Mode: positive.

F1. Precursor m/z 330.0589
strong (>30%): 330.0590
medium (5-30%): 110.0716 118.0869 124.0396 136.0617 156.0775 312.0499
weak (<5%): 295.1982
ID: Ion formula probably C11H17KNO8+. Another ion of the same compound would help confirm this. It comes off at 0.3 min.
Fragment ions: 118.0869: C5H12NO2+ | 124.0396: C6H6NO2+ | 312.0499: C11H15KNO7+ (H2O lost) | 330.0590: precursor

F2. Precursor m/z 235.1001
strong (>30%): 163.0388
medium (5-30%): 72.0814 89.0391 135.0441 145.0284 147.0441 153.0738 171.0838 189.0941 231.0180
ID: C9H16NO6+; most likely C9H15NO6 as [M+H]+. No structure assigned. Class: Carboxylic acids and derivatives. What was isolated is the M+1 isotope of that ion. It comes off at 0.8 min.

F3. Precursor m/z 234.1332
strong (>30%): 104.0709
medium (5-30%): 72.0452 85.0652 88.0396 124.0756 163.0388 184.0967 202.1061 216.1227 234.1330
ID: Tentatively Methyl pantothenate, COC(=O)CCNC(=O)C(O)C(C)(C)CO (C10H19NO5, [M+H]+). Class: Carboxylic acids and derivatives. It comes off at 1.0 min.
Fragment ions: 72.0452: C3H6NO+ | 85.0652: C5H9O+ | 88.0396: C3H6NO2+ | 104.0709: C4H10NO2+ | 124.0756: C7H10NO+ | 184.0967: C9H14NO3+ (CH6O2 lost) | 216.1227: C10H18NO4+ (H2O lost) | 234.1330: precursor
Candidates for C10H19NO5 [M+H]+, with the chance of each: Methyl pantothenate, COC(=O)CCNC(=O)C(O)C(C)(C)CO: 0.63 | other: 0.37

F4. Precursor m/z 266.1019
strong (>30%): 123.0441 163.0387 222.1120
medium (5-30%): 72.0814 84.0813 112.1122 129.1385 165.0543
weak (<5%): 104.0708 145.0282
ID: Ion formula probably C13H16NO5+. It comes off at 1.0 min.
Fragment ions: 72.0814: C4H10N+ | 84.0813: C5H10N+ | 104.0708: C4H10NO2+ | 123.0441: C7H7O2+ | 163.0387: C9H7O3+ | 165.0543: C9H9O3+ | 222.1120: C12H16NO3+ (CO2 lost)

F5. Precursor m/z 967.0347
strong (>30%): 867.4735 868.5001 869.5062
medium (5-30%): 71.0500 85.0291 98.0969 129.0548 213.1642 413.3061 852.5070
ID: Fragments with one fitting formula: 98.0969 C6H12N+, 85.0291 C4H5O2+, 71.0500 C4H7O+. It comes off at 2.2 min.

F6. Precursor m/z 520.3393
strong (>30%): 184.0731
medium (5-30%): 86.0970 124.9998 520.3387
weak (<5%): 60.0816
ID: C26H51NO7P+; most likely C26H51NO7P as [M]+. No structure assigned. Class: Glycerophospholipids. It comes off at 4.3 min.
Fragment ions: 60.0816: C3H10N+ | 86.0970: C5H12N+ | 124.9998: C2H6O4P+ | 184.0731: C5H15NO4P+ | 520.3387: precursor

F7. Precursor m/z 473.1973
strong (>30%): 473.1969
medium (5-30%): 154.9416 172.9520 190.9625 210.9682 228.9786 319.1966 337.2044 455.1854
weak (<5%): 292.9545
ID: Formula candidates: C23H35Cl2N2O4+ (78% of fragment height). Losses from the precursor: H2O to 455.1854. It comes off at 4.8 min.

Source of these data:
Species: Solanum tuberosum
MS platform: Orbitrap
Extract: methanol with 1% acetic acid
Material: tuber skin (periderm)
MassIVE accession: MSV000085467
